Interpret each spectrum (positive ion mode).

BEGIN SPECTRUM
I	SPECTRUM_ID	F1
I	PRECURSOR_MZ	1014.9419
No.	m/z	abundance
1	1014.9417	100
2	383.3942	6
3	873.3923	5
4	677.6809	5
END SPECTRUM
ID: Tentative composition C65H124NO6+. RT = 12.9 min Energy setting: 21.

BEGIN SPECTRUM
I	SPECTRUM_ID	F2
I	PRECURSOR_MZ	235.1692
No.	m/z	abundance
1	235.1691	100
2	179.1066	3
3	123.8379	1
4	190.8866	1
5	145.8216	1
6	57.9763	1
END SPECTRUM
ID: Tentative composition C15H23O2+. RT = 12.9 min Energy setting: 21.

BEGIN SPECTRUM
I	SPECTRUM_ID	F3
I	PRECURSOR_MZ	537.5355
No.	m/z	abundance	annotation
1	537.5350	100	C34H69N2O2+ precursor
2	282.2792	51	C18H36NO+
3	299.3056	37	C18H39N2O+
4	281.2949	31	C18H37N2+
5	202.0657	3
6	442.9896	3
7	445.8656	2
8	456.5572	2
END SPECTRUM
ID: Likely N-[2-(hexadecanoylamino)ethyl]hexadecanamide, CCCCCCCCCCCCCCCC(=O)NCCNC(=O)CCCCCCCCCCCCCCC or a close isomer (C34H68N2O2, [M+H]+). (p = 0.72). RT = 12.9 min Energy setting: 21.
Chance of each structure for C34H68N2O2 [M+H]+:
- N-[2-(hexadecanoylamino)ethyl]hexadecanamide, CCCCCCCCCCCCCCCC(=O)NCCNC(=O)CCCCCCCCCCCCCCC 72%
- 2-hexyl-N-[2-(2-hexyldecanoylamino)ethyl]decanamide, CCCCCCCCC(CCCCCC)C(=O)NCCNC(=O)C(CCCCCC)CCCCCCCC 4%
- something else 24%

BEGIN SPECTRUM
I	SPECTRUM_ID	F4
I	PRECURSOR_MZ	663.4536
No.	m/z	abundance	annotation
1	663.4533	100	C42H64O4P+ precursor
2	551.3279	56	C34H48O4P+
3	495.2654	50	C30H40O4P+
4	607.3907	46	C38H56O4P+ (C4H8 lost)
5	439.2026	5	C26H32O4P+
6	552.3330	3
7	608.3963	2
8	496.2701	1
9	616.1842	1
10	440.2112	1
11	148.1487	1
12	200.9690	1
END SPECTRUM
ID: [M+H]+ of C42H63O4P, probably Tris(2,4-di-tert-butylphenyl)phosphate, CC(C)(C)c1ccc(OP(=O)(Oc2ccc(C(C)(C)C)cc2C(C)(C)C)Oc2ccc(C(C)(C)C)cc2C(C)(C)C)c(C(C)(C)C)c1. (p = 0.81). RT = 12.9 min Energy setting: 21.
Chance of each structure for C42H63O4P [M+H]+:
- Tris(2,4-di-tert-butylphenyl)phosphate, CC(C)(C)c1ccc(OP(=O)(Oc2ccc(C(C)(C)C)cc2C(C)(C)C)Oc2ccc(C(C)(C)C)cc2C(C)(C)C)c(C(C)(C)C)c1 81%
- something else 19%

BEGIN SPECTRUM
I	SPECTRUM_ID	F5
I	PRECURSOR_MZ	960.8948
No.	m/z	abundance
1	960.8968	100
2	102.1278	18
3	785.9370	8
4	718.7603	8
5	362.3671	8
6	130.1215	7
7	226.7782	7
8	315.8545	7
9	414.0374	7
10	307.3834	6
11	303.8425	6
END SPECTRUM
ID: Tentative composition C61H118NO6+. This scan alone may not settle the call. RT = 12.9 min Energy setting: 21.

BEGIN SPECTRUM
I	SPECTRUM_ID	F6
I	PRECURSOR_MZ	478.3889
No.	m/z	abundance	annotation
1	88.1121	100	C5H14N+
2	478.3891	8	C29H52NO4+ precursor
3	71.0856	6	C5H11+
4	342.0962	3
5	121.9426	3
6	63.0214	3
7	258.3064	3
8	127.8432	3
END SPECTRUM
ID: Tentative composition C29H52NO4+. Likely class: Steroids and steroid derivatives. (p = 0.86). RT = 13.0 min Energy setting: 21.

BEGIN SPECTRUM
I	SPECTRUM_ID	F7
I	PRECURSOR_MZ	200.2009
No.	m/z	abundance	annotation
1	200.2008	100	C12H26NO+ precursor
2	140.1433	32	C9H18N+ (C3H8O lost)
3	168.1747	1
END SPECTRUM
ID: Ion C12H26NO+, likely [M+H]+ of C12H25NO; structure open. (p = 0.76). RT = 13.0 min Energy setting: 21.

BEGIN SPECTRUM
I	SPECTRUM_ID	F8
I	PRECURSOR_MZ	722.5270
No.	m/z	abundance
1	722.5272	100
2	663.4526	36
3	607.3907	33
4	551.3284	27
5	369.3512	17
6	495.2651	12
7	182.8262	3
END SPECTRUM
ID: Losses from the precursor: C3H9N to 663.4526. Formula candidates: C45H73NO4P+ (score 0.22, explains 94%). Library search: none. RT = 13.0 min Energy setting: 21.

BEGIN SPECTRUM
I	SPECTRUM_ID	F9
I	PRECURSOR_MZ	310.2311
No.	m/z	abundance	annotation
1	310.2311	100	C17H32N3S+ precursor
2	207.1855	47	C13H23N2+
3	125.1072	20	C7H13N2+
4	104.0529	2	C4H10NS+
5	172.9653	1
END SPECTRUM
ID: [M+H]+ of C17H31N3S; best candidate, uncertain: N,N'-dicyclohexylthiomorpholine-4-carboximidamide, C1CCC(N=C(NC2CCCCC2)N2CCSCC2)CC1. (p = 0.57). RT = 13.0 min Energy setting: 21.
Chance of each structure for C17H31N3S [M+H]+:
- N,N'-dicyclohexylthiomorpholine-4-carboximidamide, C1CCC(N=C(NC2CCCCC2)N2CCSCC2)CC1 57%
- something else 43%

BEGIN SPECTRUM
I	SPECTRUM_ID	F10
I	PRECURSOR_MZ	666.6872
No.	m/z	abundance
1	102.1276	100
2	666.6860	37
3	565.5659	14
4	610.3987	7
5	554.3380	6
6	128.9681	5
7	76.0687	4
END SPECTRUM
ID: Formula candidates: C42H88N3O2+ (score 0.29, explains 59%). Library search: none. RT = 13.0 min Energy setting: 21.

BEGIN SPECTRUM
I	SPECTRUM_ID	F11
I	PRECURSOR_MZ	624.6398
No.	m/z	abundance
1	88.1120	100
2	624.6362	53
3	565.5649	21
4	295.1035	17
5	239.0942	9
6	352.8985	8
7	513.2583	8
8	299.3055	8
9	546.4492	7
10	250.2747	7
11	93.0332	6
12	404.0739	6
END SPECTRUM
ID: Losses from the precursor: C3H9N to 565.5649. Formula candidates: C39H82N3O2+ (score 0.30, explains 57%). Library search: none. RT = 13.0 min Energy setting: 21.

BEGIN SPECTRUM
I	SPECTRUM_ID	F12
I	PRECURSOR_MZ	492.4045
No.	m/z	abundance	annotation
1	102.1277	100
2	492.4042	8	C30H54NO4+ precursor
3	85.1013	5	C6H13+
4	289.8282	2
5	222.9414	1
6	166.1277	1
7	118.0458	1
END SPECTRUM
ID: Tentative composition C30H54NO4+. This scan alone may not settle the call. (p = 0.80). RT = 13.0 min Energy setting: 21.

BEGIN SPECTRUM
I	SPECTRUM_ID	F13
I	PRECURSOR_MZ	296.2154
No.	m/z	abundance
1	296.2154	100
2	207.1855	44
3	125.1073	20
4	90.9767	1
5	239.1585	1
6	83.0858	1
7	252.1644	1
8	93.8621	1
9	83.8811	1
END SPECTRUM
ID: Formula candidates: C16H30N3S+ (score 0.82, explains 75%). The first would be C16H29N3S as [M+H]+. Under C16H30N3S+: peaks explained: 207.1855 C13H23N2+, 125.1073 C7H13N2+. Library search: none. RT = 13.0 min Energy setting: 21.

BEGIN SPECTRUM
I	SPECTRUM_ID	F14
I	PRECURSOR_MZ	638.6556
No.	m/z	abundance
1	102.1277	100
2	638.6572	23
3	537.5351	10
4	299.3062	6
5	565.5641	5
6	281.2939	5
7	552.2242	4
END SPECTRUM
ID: Formula candidates: C40H84N3O2+ (score 0.53, explains 71%). Under C40H84N3O2+: fragments: 537.5351 C34H69N2O2+, 299.3062 C18H39N2O+, 102.1277 C6H16N+. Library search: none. RT = 13.0 min Energy setting: 21.

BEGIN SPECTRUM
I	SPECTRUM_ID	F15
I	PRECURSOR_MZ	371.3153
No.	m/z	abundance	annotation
1	129.0546	100	C6H9O3+
2	111.0442	37	C6H7O2+
3	147.0653	34	C6H11O4+
4	355.0700	31
5	371.3151	29	C22H43O4+ precursor
6	259.1902	23	C14H27O4+ from *OC(=O)CCCCC(=O)OCC(CC)CCCC
7	57.0699	17	C4H9+ from *CCCC
8	348.0682	11
9	285.0100	11
10	112.0178	11
11	153.0801	10
12	63.9958	10
END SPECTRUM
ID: [M+H]+ of C22H42O4, probably Di(2-ethylhexyl) adipate, CCCCC(CC)COC(=O)CCCCC(=O)OCC(CC)CCCC. (p = 0.70). RT = 13.0 min Energy setting: 21.
Chance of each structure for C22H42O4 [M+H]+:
- Di(2-ethylhexyl) adipate, CCCCC(CC)COC(=O)CCCCC(=O)OCC(CC)CCCC 70%
- Dioctyl adipate, CCCCCCCCOC(=O)CCCCC(=O)OCCCCCCCC 7%
- something else 23%

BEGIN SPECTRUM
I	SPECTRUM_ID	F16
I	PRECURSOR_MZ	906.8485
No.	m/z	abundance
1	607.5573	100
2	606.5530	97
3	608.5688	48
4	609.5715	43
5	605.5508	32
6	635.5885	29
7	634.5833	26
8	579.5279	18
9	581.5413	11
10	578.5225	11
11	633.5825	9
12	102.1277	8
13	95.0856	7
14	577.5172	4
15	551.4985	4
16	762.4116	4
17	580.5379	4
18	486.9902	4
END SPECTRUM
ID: Composition C57H112NO6+; not identified further. RT = 13.0 min Energy setting: 21.

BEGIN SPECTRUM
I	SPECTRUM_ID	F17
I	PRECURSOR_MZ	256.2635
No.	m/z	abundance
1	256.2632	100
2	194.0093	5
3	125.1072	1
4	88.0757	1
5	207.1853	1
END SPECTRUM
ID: Composition C16H34NO+; not identified further. Possibly formed in the source. RT = 13.0 min Energy setting: 21.

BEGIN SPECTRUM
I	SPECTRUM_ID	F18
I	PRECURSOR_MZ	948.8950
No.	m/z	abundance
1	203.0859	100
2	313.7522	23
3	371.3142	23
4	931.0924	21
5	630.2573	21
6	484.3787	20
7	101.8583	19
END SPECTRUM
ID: Tentative composition C60H118NO6+. RT = 13.1 min Energy setting: 21.

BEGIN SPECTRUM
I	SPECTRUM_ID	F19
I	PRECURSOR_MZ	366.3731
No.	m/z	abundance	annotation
1	366.3729	100	C24H48NO+ precursor
2	284.2945	9	C18H38NO+ (C6H10 lost)
3	331.8013	1
4	117.0089	1
5	65.9565	1
6	60.0574	1
7	95.0473	1
8	63.9074	1
9	191.9807	1
10	130.1589	1	C8H20N+
11	66.0645	1
12	128.8821	1
13	218.1549	1
END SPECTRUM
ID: Composition C24H48NO+; not identified further. This scan alone may not settle the call. (p = 0.96). RT = 13.1 min Energy setting: 21.

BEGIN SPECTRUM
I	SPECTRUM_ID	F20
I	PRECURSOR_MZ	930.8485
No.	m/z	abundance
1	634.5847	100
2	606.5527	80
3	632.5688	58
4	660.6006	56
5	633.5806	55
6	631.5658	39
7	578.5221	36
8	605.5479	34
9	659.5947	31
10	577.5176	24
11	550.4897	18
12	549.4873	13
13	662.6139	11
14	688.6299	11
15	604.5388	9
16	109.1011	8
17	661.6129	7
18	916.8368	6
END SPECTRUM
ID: Composition C59H112NO6+; not identified further. RT = 13.1 min Energy setting: 21.

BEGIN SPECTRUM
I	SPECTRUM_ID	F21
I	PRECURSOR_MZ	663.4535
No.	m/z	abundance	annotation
1	663.4532	100	C42H64O4P+ precursor
2	551.3282	62	C34H48O4P+
3	495.2655	52	C30H40O4P+
4	607.3907	50	C38H56O4P+ (C4H8 lost)
5	439.2037	5	C26H32O4P+
6	608.3944	3
7	552.3322	2
8	496.2679	1
9	81.8813	1
10	642.3827	1
11	204.1360	1
12	141.8768	1
13	398.7617	1
14	294.2864	1
END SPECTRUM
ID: [M+H]+ of C42H63O4P, probably Tris(2,4-di-tert-butylphenyl)phosphate, CC(C)(C)c1ccc(OP(=O)(Oc2ccc(C(C)(C)C)cc2C(C)(C)C)Oc2ccc(C(C)(C)C)cc2C(C)(C)C)c(C(C)(C)C)c1. (p = 0.81). RT = 13.1 min Energy setting: 21.
Chance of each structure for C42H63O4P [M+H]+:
- Tris(2,4-di-tert-butylphenyl)phosphate, CC(C)(C)c1ccc(OP(=O)(Oc2ccc(C(C)(C)C)cc2C(C)(C)C)Oc2ccc(C(C)(C)C)cc2C(C)(C)C)c(C(C)(C)C)c1 81%
- something else 19%

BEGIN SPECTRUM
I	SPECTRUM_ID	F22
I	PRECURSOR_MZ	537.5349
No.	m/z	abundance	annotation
1	537.5347	100	C34H69N2O2+ precursor
2	282.2790	47	C18H36NO+
3	299.3058	42	C18H39N2O+
4	281.2952	27	C18H37N2+
5	347.8045	2
6	492.5836	2
7	286.7719	2
8	149.9366	2
9	74.9948	2
END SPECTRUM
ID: Likely N-[2-(hexadecanoylamino)ethyl]hexadecanamide, CCCCCCCCCCCCCCCC(=O)NCCNC(=O)CCCCCCCCCCCCCCC or a close isomer (C34H68N2O2, [M+H]+). Likely class: Fatty Acyls. (p = 0.72). RT = 13.1 min Energy setting: 21.
Chance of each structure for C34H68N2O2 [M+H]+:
- N-[2-(hexadecanoylamino)ethyl]hexadecanamide, CCCCCCCCCCCCCCCC(=O)NCCNC(=O)CCCCCCCCCCCCCCC 72%
- 2-hexyl-N-[2-(2-hexyldecanoylamino)ethyl]decanamide, CCCCCCCCC(CCCCCC)C(=O)NCCNC(=O)C(CCCCCC)CCCCCCCC 4%
- something else 24%

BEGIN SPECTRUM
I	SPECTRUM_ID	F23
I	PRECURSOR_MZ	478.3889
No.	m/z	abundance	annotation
1	88.1121	100	C5H14N+
2	478.3878	8	C29H52NO4+ precursor
3	71.0856	7	C5H11+
4	347.9658	3
5	412.8000	3
6	378.9520	3
7	184.7758	3
8	242.9135	2
9	90.0017	2
10	214.7958	2
11	430.2098	2
12	100.1076	2
13	375.2870	2
END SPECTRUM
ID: Tentative composition C29H52NO4+. (p = 0.79). RT = 13.1 min Energy setting: 21.

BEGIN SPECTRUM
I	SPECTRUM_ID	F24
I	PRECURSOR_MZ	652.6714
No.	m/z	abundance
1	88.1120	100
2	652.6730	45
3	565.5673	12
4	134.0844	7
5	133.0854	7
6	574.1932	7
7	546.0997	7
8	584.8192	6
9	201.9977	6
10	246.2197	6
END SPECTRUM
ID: Formula candidates: C41H86N3O2+ (score 0.18, explains 43%). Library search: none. RT = 13.1 min Energy setting: 21.

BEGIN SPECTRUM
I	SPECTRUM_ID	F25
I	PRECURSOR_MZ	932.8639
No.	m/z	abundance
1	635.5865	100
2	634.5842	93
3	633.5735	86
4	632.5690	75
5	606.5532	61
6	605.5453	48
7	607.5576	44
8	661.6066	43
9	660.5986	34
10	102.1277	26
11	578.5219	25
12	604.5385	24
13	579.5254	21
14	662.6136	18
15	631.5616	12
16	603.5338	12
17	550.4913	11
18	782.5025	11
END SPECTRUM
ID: Composition C59H114NO6+; not identified further. RT = 13.1 min Energy setting: 21.

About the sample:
Sample origin: Homo sapiens; human cytomegalovirus
Acquired on: Thermo Orbitrap Exploris 240
Study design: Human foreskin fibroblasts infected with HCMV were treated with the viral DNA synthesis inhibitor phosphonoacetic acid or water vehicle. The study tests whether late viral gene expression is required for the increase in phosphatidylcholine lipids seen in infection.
Treatment: HCMV infection with vehicle (water)
Strain: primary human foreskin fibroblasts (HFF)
Material: cultured primary fibroblast cells
Method: positive mode, reversed phase C18
Time: 72 hours post infection
Dataset: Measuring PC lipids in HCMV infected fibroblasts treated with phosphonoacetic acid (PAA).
